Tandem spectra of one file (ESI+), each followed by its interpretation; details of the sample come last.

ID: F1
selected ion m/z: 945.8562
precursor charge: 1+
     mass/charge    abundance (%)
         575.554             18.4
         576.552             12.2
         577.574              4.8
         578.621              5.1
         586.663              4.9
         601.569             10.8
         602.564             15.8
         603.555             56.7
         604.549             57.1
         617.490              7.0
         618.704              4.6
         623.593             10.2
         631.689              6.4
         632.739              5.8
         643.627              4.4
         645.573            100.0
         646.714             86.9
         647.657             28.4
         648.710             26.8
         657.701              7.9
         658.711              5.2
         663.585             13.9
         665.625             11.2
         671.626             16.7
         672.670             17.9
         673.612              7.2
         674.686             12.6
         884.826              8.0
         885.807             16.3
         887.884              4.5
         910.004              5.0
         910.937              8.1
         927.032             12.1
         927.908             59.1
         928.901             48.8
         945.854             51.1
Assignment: Best ion formula, uncertain: C59H113N2O6+. This ion alone may not settle the call. tR 28.7 min.

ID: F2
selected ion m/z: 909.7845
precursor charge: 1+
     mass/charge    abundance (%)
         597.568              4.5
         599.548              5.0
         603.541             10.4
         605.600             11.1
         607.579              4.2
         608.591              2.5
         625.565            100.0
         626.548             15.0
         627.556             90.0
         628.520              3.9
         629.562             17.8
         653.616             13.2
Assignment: Composition C57H106NaO6+; not identified further. This scan alone may not settle the call. tR 28.7 min.

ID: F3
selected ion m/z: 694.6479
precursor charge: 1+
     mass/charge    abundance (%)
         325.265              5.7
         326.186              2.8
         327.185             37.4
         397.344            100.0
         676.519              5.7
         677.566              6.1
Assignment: Best ion formula, uncertain: C47H84NO2+. This scan alone may not settle the call. tR 28.8 min.

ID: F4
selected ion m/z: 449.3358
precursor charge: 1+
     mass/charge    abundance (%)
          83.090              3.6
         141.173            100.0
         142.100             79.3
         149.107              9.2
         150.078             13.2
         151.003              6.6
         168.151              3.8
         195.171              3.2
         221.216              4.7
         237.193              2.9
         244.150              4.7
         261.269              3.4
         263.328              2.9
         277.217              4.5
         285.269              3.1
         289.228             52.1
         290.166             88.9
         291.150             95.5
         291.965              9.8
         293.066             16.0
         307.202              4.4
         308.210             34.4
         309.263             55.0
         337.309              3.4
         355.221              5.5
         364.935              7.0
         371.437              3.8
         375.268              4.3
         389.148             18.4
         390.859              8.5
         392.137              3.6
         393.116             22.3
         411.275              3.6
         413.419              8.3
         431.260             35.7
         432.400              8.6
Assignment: Best ion formula, uncertain: C26H45N2O4+. This scan alone may not settle the call. Much of the strong signal is not assigned to this ion. tR 28.9 min.

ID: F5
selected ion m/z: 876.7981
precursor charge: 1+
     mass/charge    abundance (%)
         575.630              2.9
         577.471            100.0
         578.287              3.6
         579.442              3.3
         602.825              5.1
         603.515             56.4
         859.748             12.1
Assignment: Best ion formula, uncertain: C55H106NO6+. tR 28.9 min.
Peak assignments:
577.471: C35H63NO5+•

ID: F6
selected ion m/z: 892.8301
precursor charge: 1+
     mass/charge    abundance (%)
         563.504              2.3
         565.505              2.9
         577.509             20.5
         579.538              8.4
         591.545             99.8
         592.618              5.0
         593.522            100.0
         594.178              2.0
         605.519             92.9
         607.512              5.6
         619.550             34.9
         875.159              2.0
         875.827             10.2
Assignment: Composition C56H110NO6+; not identified further. Much of the strong signal is not assigned to this ion. tR 28.9 min.

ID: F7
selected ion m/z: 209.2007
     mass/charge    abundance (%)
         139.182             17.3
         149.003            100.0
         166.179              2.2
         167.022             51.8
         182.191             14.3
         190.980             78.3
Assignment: Composition C13H25N2+; not identified further. This scan alone may not settle the call. Much of the strong signal is not assigned to this ion. tR 28.9 min.

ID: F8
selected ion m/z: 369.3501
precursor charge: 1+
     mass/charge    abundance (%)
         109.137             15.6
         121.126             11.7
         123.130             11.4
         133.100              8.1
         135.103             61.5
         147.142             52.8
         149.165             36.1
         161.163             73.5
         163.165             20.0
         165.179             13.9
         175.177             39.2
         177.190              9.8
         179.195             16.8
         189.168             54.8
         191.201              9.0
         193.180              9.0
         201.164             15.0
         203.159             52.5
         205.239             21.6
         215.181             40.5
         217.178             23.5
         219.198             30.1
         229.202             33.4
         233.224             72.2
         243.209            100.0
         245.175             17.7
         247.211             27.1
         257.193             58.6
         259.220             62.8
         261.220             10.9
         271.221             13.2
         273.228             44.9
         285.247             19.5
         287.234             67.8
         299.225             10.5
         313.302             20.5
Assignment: Best ion formula, uncertain: C27H45+. This scan alone may not settle the call. Much of the strong signal is not assigned to this ion. tR 29.0 min.

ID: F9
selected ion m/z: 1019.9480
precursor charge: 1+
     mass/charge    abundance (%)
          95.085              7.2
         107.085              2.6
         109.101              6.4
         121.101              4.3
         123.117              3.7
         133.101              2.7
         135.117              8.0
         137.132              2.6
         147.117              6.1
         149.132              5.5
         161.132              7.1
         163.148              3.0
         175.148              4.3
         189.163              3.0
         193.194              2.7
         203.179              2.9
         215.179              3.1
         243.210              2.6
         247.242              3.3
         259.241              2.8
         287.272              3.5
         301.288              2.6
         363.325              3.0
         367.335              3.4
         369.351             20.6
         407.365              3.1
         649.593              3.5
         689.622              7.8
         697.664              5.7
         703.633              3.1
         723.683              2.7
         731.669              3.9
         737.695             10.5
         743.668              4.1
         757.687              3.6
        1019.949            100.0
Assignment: Best ion formula, uncertain: C72H123O2+. tR 29.0 min.
Peak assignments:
95.085: C7H11+
107.085: C8H11+
109.101: C8H13+
121.101: C9H13+
123.117: C9H15+
133.101: C10H13+
135.117: C10H15+
137.132: C10H17+
147.117: C11H15+
149.132: C11H17+
161.132: C12H17+
163.148: C12H19+
175.148: C13H19+
189.163: C14H21+
193.194: C14H25+
203.179: C15H23+
215.179: C16H23+
243.210: C18H27+
247.242: C18H31+
259.241: C19H31+
287.272: C21H35+
301.288: C22H37+
363.325: C24H43O2+
367.335: C27H43+
369.351: C27H45+
407.365: C30H47+
649.593: C45H77O2+
689.622: C48H81O2+
697.664: C51H85+
731.669: C51H87O2+
737.695: C54H89+
743.668: C52H87O2+
757.687: C53H89O2+
1019.949: precursor
Chance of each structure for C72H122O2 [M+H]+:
CC(C)CCCC(C)C1CCC2C3CC=C4CC(CCCCCCCCC=CCCCCCCCC(=O)OC5CCC6(C)C(=CCC7C6CCC6(C)C(C(C)CCCC(C)C)CCC76)C5)CCC4(C)C3CCC12C, p=0.40
none of these, p=0.60

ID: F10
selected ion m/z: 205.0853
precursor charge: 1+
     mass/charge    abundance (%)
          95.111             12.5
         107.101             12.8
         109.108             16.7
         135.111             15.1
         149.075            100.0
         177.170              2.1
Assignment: Composition C12H13O3+; not identified further. This scan alone may not settle the call. Much of the strong signal is not assigned to this ion. tR 29.1 min.

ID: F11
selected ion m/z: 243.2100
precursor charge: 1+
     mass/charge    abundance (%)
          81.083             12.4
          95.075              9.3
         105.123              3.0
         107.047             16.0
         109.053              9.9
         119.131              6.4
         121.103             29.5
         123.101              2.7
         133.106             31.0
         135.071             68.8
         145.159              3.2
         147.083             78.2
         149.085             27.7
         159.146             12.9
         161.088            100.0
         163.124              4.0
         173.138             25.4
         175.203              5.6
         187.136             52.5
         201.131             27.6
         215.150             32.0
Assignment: Composition C18H27+; not identified further. This scan alone may not settle the call. Much of the strong signal is not assigned to this ion. tR 29.1 min.

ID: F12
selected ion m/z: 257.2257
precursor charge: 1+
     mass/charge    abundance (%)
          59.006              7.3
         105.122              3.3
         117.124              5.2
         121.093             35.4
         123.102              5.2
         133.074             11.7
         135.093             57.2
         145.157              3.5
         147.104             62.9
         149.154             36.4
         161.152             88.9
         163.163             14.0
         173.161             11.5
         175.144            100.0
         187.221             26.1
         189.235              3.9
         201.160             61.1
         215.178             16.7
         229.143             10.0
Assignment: Composition C19H29+; not identified further. This scan alone may not settle the call. Much of the strong signal is not assigned to this ion. tR 29.1 min.

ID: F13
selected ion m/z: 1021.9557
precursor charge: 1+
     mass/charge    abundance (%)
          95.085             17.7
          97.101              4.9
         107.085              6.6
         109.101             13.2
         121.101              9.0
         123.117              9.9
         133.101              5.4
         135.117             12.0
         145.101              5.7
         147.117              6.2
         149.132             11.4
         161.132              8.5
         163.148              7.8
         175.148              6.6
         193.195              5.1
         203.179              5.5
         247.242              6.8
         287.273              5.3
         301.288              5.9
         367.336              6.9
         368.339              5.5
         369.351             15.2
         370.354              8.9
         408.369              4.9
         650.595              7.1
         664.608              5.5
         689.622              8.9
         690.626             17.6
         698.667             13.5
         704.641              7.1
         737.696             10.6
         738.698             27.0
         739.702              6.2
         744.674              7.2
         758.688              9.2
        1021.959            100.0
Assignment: Best ion formula, uncertain: C72H123O2+. The selected precursor is its M+2 isotope peak. tR 29.1 min.

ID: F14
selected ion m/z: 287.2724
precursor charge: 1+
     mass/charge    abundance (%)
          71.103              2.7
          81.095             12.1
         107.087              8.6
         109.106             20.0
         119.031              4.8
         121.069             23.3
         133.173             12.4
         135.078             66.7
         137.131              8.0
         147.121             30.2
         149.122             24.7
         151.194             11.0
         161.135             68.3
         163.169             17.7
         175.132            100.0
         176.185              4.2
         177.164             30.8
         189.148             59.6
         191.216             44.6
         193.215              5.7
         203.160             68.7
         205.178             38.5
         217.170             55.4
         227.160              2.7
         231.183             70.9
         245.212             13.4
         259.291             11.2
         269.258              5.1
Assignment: Composition C21H35+; not identified further. This scan alone may not settle the call. Much of the strong signal is not assigned to this ion. tR 29.1 min.

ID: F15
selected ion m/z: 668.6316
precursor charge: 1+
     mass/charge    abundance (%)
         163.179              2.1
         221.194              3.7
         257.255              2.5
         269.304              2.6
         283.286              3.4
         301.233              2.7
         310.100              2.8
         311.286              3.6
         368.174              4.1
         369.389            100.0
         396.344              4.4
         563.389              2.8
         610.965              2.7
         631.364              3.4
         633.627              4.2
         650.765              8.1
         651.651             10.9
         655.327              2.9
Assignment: Composition C45H82NO2+; not identified further. This scan alone may not settle the call. Much of the strong signal is not assigned to this ion. tR 29.2 min.

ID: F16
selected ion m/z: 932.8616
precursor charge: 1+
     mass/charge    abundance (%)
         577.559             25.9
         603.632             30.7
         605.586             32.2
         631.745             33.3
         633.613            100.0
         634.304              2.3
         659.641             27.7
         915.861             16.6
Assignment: Best ion formula, uncertain: C59H114NO6+. tR 29.2 min.

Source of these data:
Organism or sample type: Homo sapiens
Preparation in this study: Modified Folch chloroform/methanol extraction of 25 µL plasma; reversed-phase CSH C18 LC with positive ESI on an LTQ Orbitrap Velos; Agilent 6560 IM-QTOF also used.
This injection: method: LC-MS positive mode, Orbitrap Velos, CSH column; material: plasma; extract: modified Folch chloroform/methanol
Project: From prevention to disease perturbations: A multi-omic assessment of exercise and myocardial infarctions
